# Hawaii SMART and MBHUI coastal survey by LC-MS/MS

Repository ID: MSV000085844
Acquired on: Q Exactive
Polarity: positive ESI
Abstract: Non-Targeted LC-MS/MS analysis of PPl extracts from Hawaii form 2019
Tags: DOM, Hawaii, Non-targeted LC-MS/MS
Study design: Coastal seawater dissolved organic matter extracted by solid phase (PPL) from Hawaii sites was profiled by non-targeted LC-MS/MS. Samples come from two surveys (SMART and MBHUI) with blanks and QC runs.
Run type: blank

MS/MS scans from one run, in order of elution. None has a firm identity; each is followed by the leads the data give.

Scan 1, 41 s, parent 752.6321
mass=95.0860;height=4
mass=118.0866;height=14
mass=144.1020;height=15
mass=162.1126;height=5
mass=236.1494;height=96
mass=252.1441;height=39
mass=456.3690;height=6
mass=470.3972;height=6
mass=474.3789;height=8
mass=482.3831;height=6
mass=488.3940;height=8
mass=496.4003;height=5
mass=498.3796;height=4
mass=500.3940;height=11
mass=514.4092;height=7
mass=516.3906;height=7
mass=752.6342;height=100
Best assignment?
Small ions: 144.1020 C7H14NO2+, 118.0866 C5H12NO2+. No formula scored well. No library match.

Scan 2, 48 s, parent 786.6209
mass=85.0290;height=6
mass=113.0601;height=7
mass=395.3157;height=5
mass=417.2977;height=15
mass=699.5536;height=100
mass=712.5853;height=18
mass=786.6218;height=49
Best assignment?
Small ions: 113.0601 C6H9O2+, 85.0290 C4H5O2+. No formula scored well. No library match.

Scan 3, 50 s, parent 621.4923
mass=79.0548;height=9 (C6H7+)
mass=81.0705;height=73 (C6H9+)
mass=83.0862;height=51 (C6H11+)
mass=85.0654;height=7 (C5H9O+)
mass=85.1019;height=5 (C6H13+)
mass=93.0707;height=5 (C7H9+)
mass=95.0861;height=84 (C7H11+)
mass=97.1017;height=68 (C7H13+)
mass=107.0860;height=6 (C8H11+)
mass=109.1016;height=60 (C8H13+)
mass=111.1172;height=37 (C8H15+)
mass=121.1014;height=16 (C9H13+)
mass=123.1170;height=34 (C9H15+)
mass=125.1328;height=13 (C9H17+)
mass=135.1169;height=18 (C10H15+)
mass=137.1329;height=17 (C10H17+)
mass=149.1328;height=7 (C11H17+)
mass=151.1478;height=11 (C11H19+)
mass=163.1485;height=5 (C12H19+)
mass=363.3625;height=6
mass=379.3942;height=8 (C26H51O+)
mass=387.3987;height=46
mass=405.4090;height=100
mass=423.4182;height=21
mass=459.4396;height=5
Best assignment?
Ion formula C34H69O9+; adduct and structure open. Class: Fatty Acyls.

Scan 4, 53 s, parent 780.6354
mass=100.0761;height=7 (C5H10NO+)
mass=118.0865;height=34 (C5H12NO2+)
mass=160.0968;height=4 (C7H14NO3+)
mass=216.1230;height=5 (C10H18NO4+)
mass=236.1494;height=4 (C10H22NO5+)
mass=252.1441;height=100 (C10H22NO6+)
mass=436.3784;height=5 (C27H50NO3+)
mass=454.3891;height=9 (C27H52NO4+)
mass=498.3789;height=34 (C28H52NO6+)
mass=516.3895;height=46 (C28H54NO7+)
mass=780.6357;height=70 (C46H86NO8+ (precursor))
Annotation?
Tentative composition C46H86NO8+.

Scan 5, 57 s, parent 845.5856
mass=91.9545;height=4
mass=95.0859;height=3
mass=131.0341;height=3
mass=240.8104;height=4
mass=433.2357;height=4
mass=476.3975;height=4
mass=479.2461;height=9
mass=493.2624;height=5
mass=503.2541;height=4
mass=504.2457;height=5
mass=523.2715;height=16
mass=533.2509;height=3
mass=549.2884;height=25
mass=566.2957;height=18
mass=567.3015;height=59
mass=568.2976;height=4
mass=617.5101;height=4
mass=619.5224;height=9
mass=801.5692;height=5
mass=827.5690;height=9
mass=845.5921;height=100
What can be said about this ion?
Small ions: 131.0341 C5H7O4+, 95.0859 C7H11+. No formula scored well. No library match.

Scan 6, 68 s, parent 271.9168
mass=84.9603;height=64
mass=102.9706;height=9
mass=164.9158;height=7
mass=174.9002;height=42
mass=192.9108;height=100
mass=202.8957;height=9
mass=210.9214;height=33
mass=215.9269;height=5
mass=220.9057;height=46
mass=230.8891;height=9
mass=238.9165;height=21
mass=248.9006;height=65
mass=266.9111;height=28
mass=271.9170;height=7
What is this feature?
Likely inorganic or metal-containing ion.

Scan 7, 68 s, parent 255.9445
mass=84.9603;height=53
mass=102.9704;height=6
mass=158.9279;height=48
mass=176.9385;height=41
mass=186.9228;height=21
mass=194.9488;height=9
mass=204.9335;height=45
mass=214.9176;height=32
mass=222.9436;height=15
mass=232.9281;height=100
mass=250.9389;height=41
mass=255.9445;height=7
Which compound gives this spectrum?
Likely inorganic or metal-containing ion.

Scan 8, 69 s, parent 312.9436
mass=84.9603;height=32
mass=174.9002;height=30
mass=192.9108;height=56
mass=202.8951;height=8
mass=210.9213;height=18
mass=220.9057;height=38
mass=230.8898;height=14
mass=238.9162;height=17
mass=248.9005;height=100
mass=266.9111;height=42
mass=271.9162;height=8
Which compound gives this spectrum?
Likely inorganic or metal-containing ion.

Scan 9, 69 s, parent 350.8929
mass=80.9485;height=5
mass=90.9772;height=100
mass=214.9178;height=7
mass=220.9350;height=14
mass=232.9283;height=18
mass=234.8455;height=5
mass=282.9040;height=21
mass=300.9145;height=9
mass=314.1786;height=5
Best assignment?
Likely inorganic or metal-containing ion.

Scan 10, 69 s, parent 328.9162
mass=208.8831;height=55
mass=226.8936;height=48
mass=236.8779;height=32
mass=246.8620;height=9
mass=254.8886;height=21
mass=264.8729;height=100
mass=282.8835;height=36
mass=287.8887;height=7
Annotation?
Likely inorganic or metal-containing ion.

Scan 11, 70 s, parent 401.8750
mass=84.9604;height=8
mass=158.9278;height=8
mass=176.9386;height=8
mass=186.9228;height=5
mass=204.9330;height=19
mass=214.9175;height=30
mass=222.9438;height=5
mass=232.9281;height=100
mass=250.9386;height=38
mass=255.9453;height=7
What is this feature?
Likely inorganic or metal-containing ion.

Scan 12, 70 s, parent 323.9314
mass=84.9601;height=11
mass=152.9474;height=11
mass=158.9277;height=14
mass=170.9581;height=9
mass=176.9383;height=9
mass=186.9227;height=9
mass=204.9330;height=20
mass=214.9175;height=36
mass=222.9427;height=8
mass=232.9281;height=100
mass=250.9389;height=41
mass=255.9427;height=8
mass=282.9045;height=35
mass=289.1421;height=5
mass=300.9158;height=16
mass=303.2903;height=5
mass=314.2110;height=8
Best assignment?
Likely inorganic or metal-containing ion.

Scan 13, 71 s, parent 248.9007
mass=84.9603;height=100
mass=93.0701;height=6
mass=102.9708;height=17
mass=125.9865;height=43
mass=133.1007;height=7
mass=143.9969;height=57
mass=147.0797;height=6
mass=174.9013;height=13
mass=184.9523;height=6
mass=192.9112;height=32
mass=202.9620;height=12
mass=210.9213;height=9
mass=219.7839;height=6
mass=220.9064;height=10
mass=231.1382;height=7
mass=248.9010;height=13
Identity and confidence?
Likely inorganic or metal-containing ion.

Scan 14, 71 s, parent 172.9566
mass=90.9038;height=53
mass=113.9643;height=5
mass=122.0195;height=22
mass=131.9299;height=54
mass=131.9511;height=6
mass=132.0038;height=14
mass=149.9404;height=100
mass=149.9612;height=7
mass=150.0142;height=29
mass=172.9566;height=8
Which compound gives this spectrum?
Likely inorganic or metal-containing ion.

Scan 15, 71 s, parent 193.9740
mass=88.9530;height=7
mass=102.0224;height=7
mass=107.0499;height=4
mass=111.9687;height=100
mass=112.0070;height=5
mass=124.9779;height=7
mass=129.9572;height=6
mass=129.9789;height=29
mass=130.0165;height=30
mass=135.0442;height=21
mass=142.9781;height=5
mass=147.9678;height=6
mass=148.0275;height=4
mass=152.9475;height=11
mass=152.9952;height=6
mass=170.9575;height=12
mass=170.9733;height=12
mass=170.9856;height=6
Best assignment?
Likely inorganic or metal-containing ion.

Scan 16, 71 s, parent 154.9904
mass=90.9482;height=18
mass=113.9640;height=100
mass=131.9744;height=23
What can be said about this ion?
Likely inorganic or metal-containing ion.

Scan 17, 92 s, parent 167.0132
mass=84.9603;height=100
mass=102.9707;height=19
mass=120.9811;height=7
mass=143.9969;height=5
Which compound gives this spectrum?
Likely inorganic or metal-containing ion.

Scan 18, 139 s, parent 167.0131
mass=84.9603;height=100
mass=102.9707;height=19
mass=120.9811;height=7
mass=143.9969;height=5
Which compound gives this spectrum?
Likely inorganic or metal-containing ion.

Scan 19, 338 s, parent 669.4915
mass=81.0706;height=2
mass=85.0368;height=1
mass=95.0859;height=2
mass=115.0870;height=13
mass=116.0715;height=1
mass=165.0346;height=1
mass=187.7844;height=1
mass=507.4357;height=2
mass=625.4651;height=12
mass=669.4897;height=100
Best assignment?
Small ions: 115.0870 C5H11N2O+, 95.0859 C7H11+, 81.0706 C6H9+. No formula scored well. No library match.
